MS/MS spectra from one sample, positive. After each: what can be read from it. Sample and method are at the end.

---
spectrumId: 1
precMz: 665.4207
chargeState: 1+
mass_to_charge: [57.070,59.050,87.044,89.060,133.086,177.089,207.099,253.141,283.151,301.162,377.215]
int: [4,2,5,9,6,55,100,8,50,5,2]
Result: By mass alone: 133.086 C6H13O3+, 89.060 C4H9O2+, 87.044 C4H7O2+. RT 10.8 min.

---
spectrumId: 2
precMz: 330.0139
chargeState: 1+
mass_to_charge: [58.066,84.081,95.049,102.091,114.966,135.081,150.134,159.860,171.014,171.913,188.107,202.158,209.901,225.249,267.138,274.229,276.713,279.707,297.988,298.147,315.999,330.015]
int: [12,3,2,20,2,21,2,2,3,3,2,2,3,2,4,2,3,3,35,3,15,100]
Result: Losses from the precursor: CH4O to 297.988. By mass alone: 102.091 C5H12NO+, 95.049 C6H7O+, 84.081 C5H10N+, 58.066 C3H8N+. Tentative formulas, best first: C8H14NO9P2+ (score 0.14, explains 55%). RT 10.8 min.

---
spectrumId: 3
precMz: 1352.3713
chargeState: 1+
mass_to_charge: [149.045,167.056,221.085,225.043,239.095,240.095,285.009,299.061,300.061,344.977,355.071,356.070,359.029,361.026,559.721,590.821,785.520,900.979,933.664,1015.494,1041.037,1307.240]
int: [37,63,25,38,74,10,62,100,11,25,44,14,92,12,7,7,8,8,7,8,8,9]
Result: Reads as siloxane background ion. RT 11.6 min.

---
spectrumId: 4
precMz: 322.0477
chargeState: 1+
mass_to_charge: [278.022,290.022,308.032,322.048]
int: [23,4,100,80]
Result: Tentative formulas, best first: C14H13NO6P+ (score 0.08, explains 100%). RT 11.3 min.

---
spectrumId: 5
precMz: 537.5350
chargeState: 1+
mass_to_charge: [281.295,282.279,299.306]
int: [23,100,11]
ion: ["C18H37N2+","C18H36NO+","C18H39N2O+"]
Result: [M+H]+ of C34H68N2O2; probably N-[2-(hexadecanoylamino)ethyl]hexadecanamide, CCCCCCCCCCCCCCCC(=O)NCCNC(=O)CCCCCCCCCCCCCCC or a near isomer. Likely class: Fatty Acyls. RT 11.5 min.
Ranked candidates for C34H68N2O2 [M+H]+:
- N-[2-(hexadecanoylamino)ethyl]hexadecanamide, CCCCCCCCCCCCCCCC(=O)NCCNC(=O)CCCCCCCCCCCCCCC: 73%
- 2-hexyl-N-[2-(2-hexyldecanoylamino)ethyl]decanamide, CCCCCCCCC(CCCCCC)C(=O)NCCNC(=O)C(CCCCCC)CCCCCCCC: 4%
- not listed: 23%

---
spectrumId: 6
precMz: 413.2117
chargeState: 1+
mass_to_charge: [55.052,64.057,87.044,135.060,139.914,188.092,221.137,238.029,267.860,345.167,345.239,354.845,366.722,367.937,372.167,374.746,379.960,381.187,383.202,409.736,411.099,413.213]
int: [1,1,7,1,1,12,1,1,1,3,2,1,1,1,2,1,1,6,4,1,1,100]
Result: Losses from the precursor: CH2O to 383.202, CH4O to 381.187. By mass alone: 87.044 C4H7O2+. Tentative formulas, best first: C16H33N2O10+ (score 0.14, explains 41%). RT 11.4 min.

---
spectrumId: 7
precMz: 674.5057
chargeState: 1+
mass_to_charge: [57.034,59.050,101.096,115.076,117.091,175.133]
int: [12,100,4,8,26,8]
ion: ["C3H5O+","C3H7O+","C6H13O+","C6H11O2+","C6H13O2+","C9H19O3+"]
Result: [M+NH4]+ of C33H68O12, probably PPG (11), CC(O)COC(C)COC(C)COC(C)COC(C)COC(C)COC(C)COC(C)COC(C)COC(C)COC(C)CO. Likely class: Organooxygen compounds. RT 10.9 min.
Ranked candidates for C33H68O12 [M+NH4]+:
- PPG (11), CC(O)COC(C)COC(C)COC(C)COC(C)COC(C)COC(C)COC(C)COC(C)COC(C)COC(C)CO: 83%
- not listed: 17%

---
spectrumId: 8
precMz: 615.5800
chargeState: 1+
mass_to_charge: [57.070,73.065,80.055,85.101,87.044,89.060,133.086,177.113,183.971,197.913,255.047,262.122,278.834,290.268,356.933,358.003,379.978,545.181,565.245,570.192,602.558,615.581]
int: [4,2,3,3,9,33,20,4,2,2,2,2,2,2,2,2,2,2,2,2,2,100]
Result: By mass alone: 133.086 C6H13O3+, 89.060 C4H9O2+, 87.044 C4H7O2+, 85.101 C6H13+, 73.065 C4H9O+, 57.070 C4H9+. Often a marker: 133.086 (polyethylene glycol unit), 89.060 (polyethylene glycol unit); isomers are possible. RT 10.8 min.

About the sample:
Organism or sample type: Methylobacter tundripaludum
MS platform: Q-Exactive
Preparation in this study: Q-Exactive LC-MS/MS with collision energy 15 or stepped; HPLC fractions of extract re-analysed.
Sample metadata: genotype: wild type
Project: Methylobacter Natural Product Discovery
Accession: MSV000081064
